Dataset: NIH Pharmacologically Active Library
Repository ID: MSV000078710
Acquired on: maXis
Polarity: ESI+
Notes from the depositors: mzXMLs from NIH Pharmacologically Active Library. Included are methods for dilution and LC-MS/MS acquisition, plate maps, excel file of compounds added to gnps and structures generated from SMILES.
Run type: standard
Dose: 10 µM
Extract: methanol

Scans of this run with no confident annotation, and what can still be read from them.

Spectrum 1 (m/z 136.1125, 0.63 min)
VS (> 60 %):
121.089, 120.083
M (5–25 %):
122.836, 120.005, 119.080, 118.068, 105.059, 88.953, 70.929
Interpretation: Composition C9H14N+; not identified further. Some main peaks are unassigned, so the spectrum may be mixed.

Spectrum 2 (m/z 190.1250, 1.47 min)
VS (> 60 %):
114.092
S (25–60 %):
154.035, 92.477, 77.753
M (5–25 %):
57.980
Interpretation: Ion formula probably C9H20NOS+. A better scan would help confirm this. Some main peaks are unassigned, so the spectrum may be mixed.

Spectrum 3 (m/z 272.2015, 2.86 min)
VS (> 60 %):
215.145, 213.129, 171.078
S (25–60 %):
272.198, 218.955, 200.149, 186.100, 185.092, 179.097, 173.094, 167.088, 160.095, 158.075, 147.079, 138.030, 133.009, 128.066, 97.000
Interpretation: Composition C18H26NO+; not identified further. Some main peaks are unassigned, so the spectrum may be mixed.
